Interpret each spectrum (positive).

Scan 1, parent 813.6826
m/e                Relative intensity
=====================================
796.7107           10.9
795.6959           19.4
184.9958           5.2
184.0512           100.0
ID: Ion formula probably C47H94N2O6P+. Estimated probability 0.67. It comes off at 22.9 min.
Annotated peaks: 184.9958 C2H6N2O6P+

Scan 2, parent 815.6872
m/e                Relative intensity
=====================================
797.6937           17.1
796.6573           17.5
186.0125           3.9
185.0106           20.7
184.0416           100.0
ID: Ion formula probably C47H94N2O6P+. What was isolated is the M+2 isotope of that ion. It comes off at 23.0 min.

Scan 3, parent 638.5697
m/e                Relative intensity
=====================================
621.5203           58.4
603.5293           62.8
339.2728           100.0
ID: Ion formula probably C39H76NO5+. Much of the strong signal is not assigned to this ion. It comes off at 23.2 min.

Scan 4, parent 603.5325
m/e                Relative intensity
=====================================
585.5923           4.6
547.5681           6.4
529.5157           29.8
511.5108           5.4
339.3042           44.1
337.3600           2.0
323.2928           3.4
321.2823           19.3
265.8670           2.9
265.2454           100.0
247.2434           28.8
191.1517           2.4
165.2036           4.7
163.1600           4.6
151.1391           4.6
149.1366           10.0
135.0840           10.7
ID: Composition C39H71O4+; not identified further. This scan alone may not settle the call. Much of the strong signal is not assigned to this ion. It comes off at 23.2 min.

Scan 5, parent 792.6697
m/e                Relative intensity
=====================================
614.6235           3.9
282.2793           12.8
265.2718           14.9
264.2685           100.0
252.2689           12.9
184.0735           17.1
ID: A weak lead: HexCer 42:2;O2, C48H91NO8, [M+H-H2O]+. Estimated probability 0.70. It comes off at 23.3 min.
Annotated peaks: 184.0735 C9H12O4+• | 252.2689 C17H34N+ | 264.2685 C18H34N+ | 282.2793 C18H36NO+

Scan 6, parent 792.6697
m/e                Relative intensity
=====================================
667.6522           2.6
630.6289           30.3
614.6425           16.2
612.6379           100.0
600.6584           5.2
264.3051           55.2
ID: Ion formula probably C48H90NO7+. It comes off at 23.3 min.

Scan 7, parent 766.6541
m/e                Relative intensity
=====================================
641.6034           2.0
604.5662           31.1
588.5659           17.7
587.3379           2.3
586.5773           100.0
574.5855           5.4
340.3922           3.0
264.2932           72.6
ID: Ion C46H88NO7+, likely [M+H-H2O]+ of C46H89NO8; structure open. This scan alone may not settle the call. Estimated probability 0.92. It comes off at 23.3 min.
Annotated peaks: 586.5773 C36H76NO4+ | 604.5662 C39H74NO3+

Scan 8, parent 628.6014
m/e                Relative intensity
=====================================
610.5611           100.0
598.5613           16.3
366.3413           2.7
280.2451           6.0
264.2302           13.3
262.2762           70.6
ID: Composition C42H78NO2+; not identified further. This scan alone may not settle the call. Much of the strong signal is not assigned to this ion. It comes off at 23.5 min.

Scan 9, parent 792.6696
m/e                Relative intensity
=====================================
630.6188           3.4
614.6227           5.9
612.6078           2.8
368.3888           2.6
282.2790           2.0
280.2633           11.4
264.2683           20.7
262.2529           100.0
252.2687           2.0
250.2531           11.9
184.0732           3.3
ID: A weak lead: HexCer 42:2;O2, C48H91NO8, [M+H-H2O]+. Estimated probability 0.61. It comes off at 23.5 min.
Annotated peaks: 250.2531 C17H32N+ | 262.2529 C18H32N+ | 264.2683 C18H34N+ | 280.2633 C18H34NO+ | 614.6227 C42H80NO+

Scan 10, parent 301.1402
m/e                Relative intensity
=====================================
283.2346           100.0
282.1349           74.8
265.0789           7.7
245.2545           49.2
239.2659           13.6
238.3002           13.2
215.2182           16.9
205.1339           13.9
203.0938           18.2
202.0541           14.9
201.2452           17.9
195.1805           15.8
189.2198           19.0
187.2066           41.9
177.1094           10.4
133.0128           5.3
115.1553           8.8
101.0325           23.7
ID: Ion formula probably C16H22NaO4+. This scan alone may not settle the call. It comes off at 23.6 min.

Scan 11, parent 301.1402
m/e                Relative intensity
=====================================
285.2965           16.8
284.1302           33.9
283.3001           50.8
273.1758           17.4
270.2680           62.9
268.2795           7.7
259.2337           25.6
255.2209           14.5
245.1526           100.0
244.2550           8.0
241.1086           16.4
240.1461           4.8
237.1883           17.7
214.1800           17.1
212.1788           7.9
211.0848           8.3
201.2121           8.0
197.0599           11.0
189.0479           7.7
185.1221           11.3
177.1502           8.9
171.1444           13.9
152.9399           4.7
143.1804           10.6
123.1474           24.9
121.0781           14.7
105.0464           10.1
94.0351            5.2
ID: Ion formula probably C16H22NaO4+. It comes off at 23.8 min.

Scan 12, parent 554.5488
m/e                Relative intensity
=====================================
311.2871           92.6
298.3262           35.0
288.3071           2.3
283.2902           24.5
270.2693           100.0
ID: Ion formula probably C35H72NO3+. This scan alone may not settle the call. Much of the strong signal is not assigned to this ion. It comes off at 23.8 min.

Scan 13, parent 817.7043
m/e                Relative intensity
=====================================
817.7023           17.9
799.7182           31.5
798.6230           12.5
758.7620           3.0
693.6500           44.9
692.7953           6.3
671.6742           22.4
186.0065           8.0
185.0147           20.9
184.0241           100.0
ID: Ion formula probably C47H96N2O6P+. What was isolated is the M+2 isotope of that ion. It comes off at 23.9 min.

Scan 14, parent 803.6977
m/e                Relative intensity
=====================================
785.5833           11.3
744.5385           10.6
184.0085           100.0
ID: Ion formula probably C46H96N2O6P+. It comes off at 23.9 min.

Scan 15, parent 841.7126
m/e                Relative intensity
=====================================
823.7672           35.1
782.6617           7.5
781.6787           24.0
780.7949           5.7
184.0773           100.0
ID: Ion formula probably C49H98N2O6P+. This scan alone may not settle the call. It comes off at 23.9 min.

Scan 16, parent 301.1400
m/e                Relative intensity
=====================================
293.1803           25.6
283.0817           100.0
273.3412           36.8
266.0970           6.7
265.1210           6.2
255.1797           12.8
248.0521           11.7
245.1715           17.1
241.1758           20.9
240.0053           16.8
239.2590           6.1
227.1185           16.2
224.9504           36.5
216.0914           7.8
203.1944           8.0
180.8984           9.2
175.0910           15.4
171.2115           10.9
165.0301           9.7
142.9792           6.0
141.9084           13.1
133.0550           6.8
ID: Ion formula probably C16H22NaO4+. This scan alone may not settle the call. It comes off at 24.0 min.

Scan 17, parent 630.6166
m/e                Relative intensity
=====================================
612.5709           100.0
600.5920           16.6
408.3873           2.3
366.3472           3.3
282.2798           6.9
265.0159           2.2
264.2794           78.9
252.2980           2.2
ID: Composition C42H80NO2+; not identified further. This scan alone may not settle the call. Much of the strong signal is not assigned to this ion. It comes off at 24.3 min.

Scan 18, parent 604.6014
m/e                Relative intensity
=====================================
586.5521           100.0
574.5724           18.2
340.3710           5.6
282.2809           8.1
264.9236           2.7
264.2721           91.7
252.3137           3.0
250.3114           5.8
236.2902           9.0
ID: Ion formula probably C40H78NO2+. Much of the strong signal is not assigned to this ion. It comes off at 24.3 min.

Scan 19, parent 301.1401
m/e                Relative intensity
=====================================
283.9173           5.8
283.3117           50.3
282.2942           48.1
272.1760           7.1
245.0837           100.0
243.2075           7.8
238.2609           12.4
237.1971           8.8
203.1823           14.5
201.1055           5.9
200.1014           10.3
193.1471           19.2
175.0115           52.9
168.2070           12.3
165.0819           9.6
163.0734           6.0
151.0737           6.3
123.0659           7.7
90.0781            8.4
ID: Ion formula probably C16H22NaO4+. This scan alone may not settle the call. It comes off at 24.3 min.

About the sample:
Organism or sample type: Homo sapiens
Study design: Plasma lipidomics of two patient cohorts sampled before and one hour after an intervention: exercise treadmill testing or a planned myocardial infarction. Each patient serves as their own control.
Run details: extract: modified Folch chloroform/methanol; method: LC-MS positive mode, Orbitrap Velos, CSH column; material: plasma
Data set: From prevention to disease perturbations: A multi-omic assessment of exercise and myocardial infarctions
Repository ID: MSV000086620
